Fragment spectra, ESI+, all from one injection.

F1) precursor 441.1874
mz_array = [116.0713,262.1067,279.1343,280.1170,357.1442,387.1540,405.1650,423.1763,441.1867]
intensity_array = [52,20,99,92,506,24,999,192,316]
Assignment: By mass alone: 116.0713 C5H10NO2+. It comes off at 81 s.

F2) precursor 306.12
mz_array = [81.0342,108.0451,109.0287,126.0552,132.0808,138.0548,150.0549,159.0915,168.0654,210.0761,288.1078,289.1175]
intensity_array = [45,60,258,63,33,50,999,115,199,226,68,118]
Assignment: By mass alone: 159.0915 C10H11N2+, 126.0552 C6H8NO2+, 109.0287 C6H5O2+, 108.0451 C6H6NO+. It comes off at 85 s.

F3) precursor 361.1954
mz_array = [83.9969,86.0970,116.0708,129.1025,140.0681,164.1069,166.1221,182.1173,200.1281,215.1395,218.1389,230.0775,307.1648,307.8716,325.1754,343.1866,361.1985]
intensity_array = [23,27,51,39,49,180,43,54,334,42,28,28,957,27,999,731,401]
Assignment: By mass alone: 164.1069 C10H14NO+, 116.0708 C5H10NO2+. It comes off at 87 s.

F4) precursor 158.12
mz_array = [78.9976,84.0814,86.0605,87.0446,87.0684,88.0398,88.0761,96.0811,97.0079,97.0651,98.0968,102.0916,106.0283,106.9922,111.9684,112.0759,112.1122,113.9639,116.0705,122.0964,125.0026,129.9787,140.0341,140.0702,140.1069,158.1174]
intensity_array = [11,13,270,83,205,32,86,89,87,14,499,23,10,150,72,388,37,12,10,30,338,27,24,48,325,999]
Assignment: By mass alone: 88.0761 C4H10NO+, 88.0398 C3H6NO2+, 87.0446 C4H7O2+, 86.0605 C4H8NO+. It comes off at 89 s.

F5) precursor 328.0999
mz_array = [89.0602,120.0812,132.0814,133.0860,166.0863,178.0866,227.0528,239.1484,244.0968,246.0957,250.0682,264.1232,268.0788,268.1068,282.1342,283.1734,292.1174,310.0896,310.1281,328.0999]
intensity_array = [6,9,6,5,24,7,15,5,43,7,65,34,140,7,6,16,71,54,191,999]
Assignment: Not annotated. It comes off at 94 s.

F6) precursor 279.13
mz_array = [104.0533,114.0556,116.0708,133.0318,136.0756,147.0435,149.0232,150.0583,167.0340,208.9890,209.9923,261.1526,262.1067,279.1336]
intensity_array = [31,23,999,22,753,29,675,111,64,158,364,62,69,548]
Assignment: By mass alone: 136.0756 C8H10NO+, 116.0708 C5H10NO2+. Possible markers: 136.0756 (tyrosine immonium). It comes off at 95 s.

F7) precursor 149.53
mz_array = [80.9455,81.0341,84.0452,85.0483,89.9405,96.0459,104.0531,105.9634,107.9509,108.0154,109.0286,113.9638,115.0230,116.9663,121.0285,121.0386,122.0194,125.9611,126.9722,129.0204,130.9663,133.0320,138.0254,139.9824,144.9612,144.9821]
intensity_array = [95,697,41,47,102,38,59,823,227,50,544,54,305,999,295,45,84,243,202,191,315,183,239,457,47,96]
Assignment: Reads as inorganic or metal-containing ion. Confidence 0.80. It comes off at 96 s.

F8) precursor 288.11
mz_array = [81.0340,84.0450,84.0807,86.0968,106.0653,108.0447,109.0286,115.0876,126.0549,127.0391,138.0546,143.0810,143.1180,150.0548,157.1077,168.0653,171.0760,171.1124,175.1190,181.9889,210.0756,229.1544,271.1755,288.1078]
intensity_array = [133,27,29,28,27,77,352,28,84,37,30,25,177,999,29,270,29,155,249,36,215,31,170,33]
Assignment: By mass alone: 143.1180 C7H15N2O+, 126.0549 C6H8NO2+, 109.0286 C6H5O2+, 108.0447 C6H6NO+, 81.0340 C5H5O+. It comes off at 101 s.

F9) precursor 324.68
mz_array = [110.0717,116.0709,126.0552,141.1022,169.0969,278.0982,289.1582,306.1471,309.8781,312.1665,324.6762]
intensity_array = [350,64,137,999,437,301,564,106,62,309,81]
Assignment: By mass alone: 116.0709 C5H10NO2+. It comes off at 103 s.

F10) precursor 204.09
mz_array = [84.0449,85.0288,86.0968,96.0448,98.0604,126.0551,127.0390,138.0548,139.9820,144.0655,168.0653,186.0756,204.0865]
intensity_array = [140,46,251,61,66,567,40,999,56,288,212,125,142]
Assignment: By mass alone: 138.0548 C7H8NO2+, 98.0604 C5H8NO+, 96.0448 C5H6NO+, 86.0968 C5H12N+, 84.0449 C4H6NO+. Possible markers: 86.0968 (leucine or isoleucine immonium). It comes off at 109 s.

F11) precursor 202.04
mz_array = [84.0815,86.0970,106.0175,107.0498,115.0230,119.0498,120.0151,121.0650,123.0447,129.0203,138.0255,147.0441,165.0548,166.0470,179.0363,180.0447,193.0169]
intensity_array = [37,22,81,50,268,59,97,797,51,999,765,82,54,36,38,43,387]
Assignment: By mass alone: 123.0447 C7H7O2+. It comes off at 110 s.

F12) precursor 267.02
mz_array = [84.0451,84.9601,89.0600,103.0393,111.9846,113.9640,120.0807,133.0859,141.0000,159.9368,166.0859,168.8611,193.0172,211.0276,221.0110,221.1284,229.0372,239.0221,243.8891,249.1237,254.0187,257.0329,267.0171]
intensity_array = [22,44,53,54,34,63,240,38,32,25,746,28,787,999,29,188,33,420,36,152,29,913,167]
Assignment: No confident match or formula. It comes off at 115 s.

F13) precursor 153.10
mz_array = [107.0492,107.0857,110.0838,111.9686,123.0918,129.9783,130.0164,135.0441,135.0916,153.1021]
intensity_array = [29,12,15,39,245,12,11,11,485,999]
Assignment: Unknown. It comes off at 117 s.

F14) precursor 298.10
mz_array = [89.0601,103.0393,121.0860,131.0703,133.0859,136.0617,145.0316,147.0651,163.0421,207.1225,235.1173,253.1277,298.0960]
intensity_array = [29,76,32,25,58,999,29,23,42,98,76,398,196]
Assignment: By mass alone: 133.0859 C6H13O3+, 103.0393 C4H7O3+. It comes off at 118 s.

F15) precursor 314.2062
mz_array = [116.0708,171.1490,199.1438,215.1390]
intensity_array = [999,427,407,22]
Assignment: By mass alone: 116.0708 C5H10NO2+. It comes off at 121 s.

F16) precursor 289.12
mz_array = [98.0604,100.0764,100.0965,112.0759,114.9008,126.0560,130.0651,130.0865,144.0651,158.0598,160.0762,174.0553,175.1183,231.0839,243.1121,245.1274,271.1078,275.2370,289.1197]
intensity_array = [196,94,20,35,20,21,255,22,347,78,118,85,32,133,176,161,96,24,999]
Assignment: By mass alone: 144.0651 C6H10NO3+, 130.0865 C6H12NO2+, 130.0651 C9H8N+, 112.0759 C6H10NO+, 100.0764 C5H10NO+, 98.0604 C5H8NO+. Possible markers: 130.0651 (indole methylene). It comes off at 122 s.

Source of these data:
Species: Homo sapiens
Acquired on: Q Exactive
Study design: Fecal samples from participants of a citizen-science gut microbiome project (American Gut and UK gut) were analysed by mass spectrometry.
Material: feces
Method: Q Exactive
Study: AMG SeedGrant
MassIVE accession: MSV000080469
